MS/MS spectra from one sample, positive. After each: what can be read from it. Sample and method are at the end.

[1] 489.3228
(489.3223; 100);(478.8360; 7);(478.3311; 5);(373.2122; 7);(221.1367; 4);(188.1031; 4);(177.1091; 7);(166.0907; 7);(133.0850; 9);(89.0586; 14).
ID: Low-mass fragments fit 89.0586 C4H9O2+. Commonly read as 89.0586 (polyethylene glycol unit), though other structures fit. No formula scored well. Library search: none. Observed at 7.4 min.

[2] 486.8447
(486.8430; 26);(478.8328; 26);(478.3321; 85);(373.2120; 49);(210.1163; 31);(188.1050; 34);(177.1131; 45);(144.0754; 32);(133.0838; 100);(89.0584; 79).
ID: Low-mass fragments fit 144.0754 C5H10N3O2+. No formula scored well. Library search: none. Observed at 7.4 min.

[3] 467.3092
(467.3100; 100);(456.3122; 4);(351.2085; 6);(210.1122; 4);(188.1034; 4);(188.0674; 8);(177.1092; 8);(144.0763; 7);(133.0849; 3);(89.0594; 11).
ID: Low-mass fragments fit 89.0594 C4H9O2+. Commonly read as 89.0594 (polyethylene glycol unit), though other structures fit. No formula scored well. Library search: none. Observed at 7.4 min.

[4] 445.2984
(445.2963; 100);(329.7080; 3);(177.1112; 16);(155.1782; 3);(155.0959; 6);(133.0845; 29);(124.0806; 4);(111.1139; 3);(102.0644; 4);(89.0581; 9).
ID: Low-mass fragments fit 155.1782 C11H23+. No formula scored well. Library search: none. Observed at 7.4 min.

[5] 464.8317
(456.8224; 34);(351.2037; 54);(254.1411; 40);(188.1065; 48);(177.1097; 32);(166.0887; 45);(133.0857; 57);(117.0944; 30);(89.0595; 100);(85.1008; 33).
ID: Low-mass fragments fit 89.0595 C4H9O2+, 85.1008 C6H13+. Commonly read as 89.0595 (polyethylene glycol unit), though other structures fit. No formula scored well. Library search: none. Observed at 7.4 min.

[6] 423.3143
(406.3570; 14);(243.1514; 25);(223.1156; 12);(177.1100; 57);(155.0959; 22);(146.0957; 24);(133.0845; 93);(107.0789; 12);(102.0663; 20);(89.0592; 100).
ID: Low-mass fragments fit 146.0957 C10H12N+, 89.0592 C4H9O2+. Commonly read as 89.0592 (polyethylene glycol unit), though other structures fit. No formula scored well. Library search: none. Observed at 7.4 min.

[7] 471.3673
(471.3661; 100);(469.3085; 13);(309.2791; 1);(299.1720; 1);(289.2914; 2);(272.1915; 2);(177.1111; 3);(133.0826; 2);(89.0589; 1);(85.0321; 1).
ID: Tentative composition C27H51O6+. Observed at 7.5 min.

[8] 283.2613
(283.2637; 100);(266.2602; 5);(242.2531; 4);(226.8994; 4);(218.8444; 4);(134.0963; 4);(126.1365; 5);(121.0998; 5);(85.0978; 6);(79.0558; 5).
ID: Tentative composition C18H35O2+. A better scan would help confirm this. Observed at 7.5 min.

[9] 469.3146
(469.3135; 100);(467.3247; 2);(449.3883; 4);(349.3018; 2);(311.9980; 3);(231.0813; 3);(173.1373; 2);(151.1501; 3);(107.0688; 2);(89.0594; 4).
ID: Tentative composition C26H45O7+. A better scan would help confirm this. Observed at 7.5 min.

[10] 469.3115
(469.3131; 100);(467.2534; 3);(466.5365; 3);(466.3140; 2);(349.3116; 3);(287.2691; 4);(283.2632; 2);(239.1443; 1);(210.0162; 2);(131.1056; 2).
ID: Tentative composition C24H46NaO7+. Another ion of the same compound would help confirm this. Observed at 7.5 min.

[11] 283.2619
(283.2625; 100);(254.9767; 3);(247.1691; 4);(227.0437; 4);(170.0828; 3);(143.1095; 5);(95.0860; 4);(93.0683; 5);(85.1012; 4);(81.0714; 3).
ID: Tentative composition C18H35O2+. A better scan would help confirm this. Observed at 7.5 min.

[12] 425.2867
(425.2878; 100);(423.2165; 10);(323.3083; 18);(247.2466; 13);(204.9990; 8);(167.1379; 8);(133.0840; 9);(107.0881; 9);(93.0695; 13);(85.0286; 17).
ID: Tentative composition C22H42NaO6+. Observed at 7.5 min.

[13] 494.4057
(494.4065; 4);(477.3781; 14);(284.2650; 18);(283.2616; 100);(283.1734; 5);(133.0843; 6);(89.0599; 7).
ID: The ion is C26H56NO7+. Some main peaks are unassigned, so the spectrum may be mixed. Observed at 7.6 min.

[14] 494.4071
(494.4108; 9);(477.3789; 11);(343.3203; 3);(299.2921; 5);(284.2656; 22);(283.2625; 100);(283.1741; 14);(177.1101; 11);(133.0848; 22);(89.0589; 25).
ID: The ion is C26H56NO7+. Observed at 7.6 min.

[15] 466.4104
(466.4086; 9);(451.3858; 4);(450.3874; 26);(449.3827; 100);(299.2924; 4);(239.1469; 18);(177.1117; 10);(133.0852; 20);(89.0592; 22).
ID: [M+NH4]+ of C25H52O6; a weak lead is CCCCCCCCCCCCCCCOCCOCCOCCOCCOCCO or something close to it. Observed at 7.7 min.
Chance of each structure for C25H52O6 [M+NH4]+: CCCCCCCCCCCCCCCOCCOCCOCCOCCOCCO: 58% | not listed: 42%
Peaks: 466.4086 C25H56NO6+ precursor | 449.3827 C25H53O6+ (loss of NH3) | 239.1469 C10H23O6+

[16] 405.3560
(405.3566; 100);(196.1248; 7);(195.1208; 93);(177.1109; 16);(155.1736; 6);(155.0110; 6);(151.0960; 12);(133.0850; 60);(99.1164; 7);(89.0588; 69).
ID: C23H49O5+; most likely C23H48O5 as [M+H]+. No structure assigned. A better scan would help confirm this. Observed at 7.7 min.
Chance of each structure for C23H48O5 [M+H]+: 2-[2-[2-(2-pentadecoxyethoxy)ethoxy]ethoxy]ethanol, CCCCCCCCCCCCCCCOCCOCCOCCOCCO: 37% | CC(C)CCCC(C)CCCC(C)CCOCCOCCOCCOCCO: 3% | not listed: 60%
Peaks: 405.3566 C23H49O5+ precursor | 151.0960 C6H15O4+ | 99.1164 C7H15+

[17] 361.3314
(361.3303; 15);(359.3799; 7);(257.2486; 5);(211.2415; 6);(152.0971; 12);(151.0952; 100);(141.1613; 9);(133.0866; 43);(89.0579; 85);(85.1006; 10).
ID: C21H45O4+; most likely C21H44O4 as [M+H]+. No structure assigned. A better scan would help confirm this. Observed at 7.7 min.
Chance of each structure for C21H44O4 [M+H]+: 2-[2-(2-pentadecoxyethoxy)ethoxy]ethanol, CCCCCCCCCCCCCCCOCCOCCOCCO: 32% | 2-[2-[2-(2-methyltetradecan-3-yloxy)ethoxy]ethoxy]ethanol, CCCCCCCCCCCC(OCCOCCOCCO)C(C)C: 3% | not listed: 65%
Peaks: 361.3303 C21H45O4+ precursor | 257.2486 C16H33O2+ (loss of C5H12O2) | 211.2415 C15H31+ (loss of C6H14O4) | 151.0952 C6H15O4+ | 85.1006 C6H13+

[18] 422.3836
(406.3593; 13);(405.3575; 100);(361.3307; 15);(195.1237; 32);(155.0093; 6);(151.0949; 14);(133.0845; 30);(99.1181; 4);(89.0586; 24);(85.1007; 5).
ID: Tentative composition C23H52NO5+. Another ion of the same compound would help confirm this. Observed at 7.7 min.
Peaks: 405.3575 C23H49O5+ (loss of NH3) | 361.3307 C21H45O4+ (loss of C2H7NO) | 85.1007 C6H13+

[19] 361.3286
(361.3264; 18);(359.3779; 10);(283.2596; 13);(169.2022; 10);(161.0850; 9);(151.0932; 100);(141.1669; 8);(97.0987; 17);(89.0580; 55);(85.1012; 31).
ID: The ion is C21H45O4+. A better scan would help confirm this. Some main peaks are unassigned, so the spectrum may be mixed. Observed at 7.7 min.

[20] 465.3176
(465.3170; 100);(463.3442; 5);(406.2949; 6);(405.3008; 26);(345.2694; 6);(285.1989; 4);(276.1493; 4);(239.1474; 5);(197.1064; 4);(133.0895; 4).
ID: Tentative composition C25H46NaO6+. A better scan would help confirm this. Observed at 7.7 min.

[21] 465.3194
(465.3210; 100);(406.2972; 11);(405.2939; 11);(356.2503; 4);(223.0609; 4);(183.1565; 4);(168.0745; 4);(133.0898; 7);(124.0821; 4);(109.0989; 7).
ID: Tentative composition C25H46NaO6+. Observed at 7.7 min.

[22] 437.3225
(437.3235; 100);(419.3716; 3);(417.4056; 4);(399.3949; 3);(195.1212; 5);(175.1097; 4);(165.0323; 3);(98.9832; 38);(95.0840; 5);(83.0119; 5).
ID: Tentative composition C24H46NaO5+. Another ion of the same compound would help confirm this. Observed at 7.8 min.
Peaks: 437.3235 C24H46NaO5+ precursor | 195.1212 C8H19O5+ | 175.1097 C10H16NaO+ | 83.0119 C4H3O2+

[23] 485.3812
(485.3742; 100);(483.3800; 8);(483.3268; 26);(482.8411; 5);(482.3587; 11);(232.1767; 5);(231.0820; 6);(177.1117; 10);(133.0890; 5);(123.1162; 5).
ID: Low-mass fragments fit 123.1162 C9H15+. No formula scored well. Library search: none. Observed at 7.8 min.

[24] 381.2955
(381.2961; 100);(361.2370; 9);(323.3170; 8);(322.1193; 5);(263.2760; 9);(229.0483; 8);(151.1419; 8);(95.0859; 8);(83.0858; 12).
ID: Tentative composition C21H42NaO4+. Another ion of the same compound would help confirm this. Observed at 7.8 min.

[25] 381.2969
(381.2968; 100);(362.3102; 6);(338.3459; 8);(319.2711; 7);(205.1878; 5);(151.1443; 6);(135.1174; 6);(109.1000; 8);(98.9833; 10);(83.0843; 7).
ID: Tentative composition C21H42NaO4+. Observed at 7.8 min.

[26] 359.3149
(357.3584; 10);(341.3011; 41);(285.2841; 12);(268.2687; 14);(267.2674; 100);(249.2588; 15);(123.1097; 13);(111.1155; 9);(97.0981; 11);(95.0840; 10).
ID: A weak lead: MG 18:0, C21H42O4, [M+H]+. Observed at 7.8 min.
Peaks: 267.2674 C18H35O+ (loss of C3H8O3) | 249.2588 C18H33+ (loss of C3H10O4) | 111.1155 C8H15+

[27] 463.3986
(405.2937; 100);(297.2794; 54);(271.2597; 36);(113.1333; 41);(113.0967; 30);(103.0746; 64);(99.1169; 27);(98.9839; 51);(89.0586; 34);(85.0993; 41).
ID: Tentative composition C26H55O6+. A better scan would help confirm this. Some main peaks are unassigned, so the spectrum may be mixed. Observed at 7.8 min.

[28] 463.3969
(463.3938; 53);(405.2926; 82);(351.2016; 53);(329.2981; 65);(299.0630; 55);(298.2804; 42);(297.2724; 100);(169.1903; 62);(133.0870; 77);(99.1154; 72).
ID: No formula scored well. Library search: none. Observed at 7.8 min.

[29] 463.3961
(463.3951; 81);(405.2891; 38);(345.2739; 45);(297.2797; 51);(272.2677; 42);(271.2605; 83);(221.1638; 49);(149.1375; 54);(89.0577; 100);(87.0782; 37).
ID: No formula scored well. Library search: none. Observed at 7.9 min.

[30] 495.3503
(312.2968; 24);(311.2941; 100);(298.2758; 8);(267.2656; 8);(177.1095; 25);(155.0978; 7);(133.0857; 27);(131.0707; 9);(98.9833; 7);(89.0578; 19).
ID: Tentative composition C32H47O4+. A better scan would help confirm this. Observed at 7.9 min.
Peaks: 311.2941 C20H39O2+ (loss of C12H8O2) | 131.0707 C6H11O3+

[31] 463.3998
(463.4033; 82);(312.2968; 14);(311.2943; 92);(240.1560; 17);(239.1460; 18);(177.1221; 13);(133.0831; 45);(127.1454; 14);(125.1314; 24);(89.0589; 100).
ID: Low-mass fragments fit 125.1314 C9H17+, 89.0589 C4H9O2+. Commonly read as 89.0589 (polyethylene glycol unit), though other structures fit. No formula scored well. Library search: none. Observed at 7.9 min.

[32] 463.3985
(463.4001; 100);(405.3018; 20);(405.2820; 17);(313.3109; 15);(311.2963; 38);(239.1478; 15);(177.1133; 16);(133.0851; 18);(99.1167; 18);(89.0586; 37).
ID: C26H55O6+; most likely C26H54O6 as [M+H]+. No structure assigned. Observed at 8.0 min.

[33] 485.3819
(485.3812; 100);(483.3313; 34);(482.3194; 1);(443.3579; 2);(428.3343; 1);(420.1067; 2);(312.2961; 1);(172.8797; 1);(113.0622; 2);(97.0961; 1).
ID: Tentative composition C28H53O6+. A better scan would help confirm this. Observed at 8.0 min.

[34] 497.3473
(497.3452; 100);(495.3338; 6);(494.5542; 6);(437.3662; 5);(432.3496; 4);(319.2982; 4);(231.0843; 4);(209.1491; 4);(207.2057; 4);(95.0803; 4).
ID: Tentative composition C28H49O7+. A better scan would help confirm this. Observed at 8.0 min.

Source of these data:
Source: Homo sapiens
Acquired on: maXis
Study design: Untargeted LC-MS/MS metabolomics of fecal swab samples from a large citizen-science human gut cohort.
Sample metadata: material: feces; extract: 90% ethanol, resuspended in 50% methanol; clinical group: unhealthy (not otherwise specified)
Dataset: AmericanGut3K dataset
Accession: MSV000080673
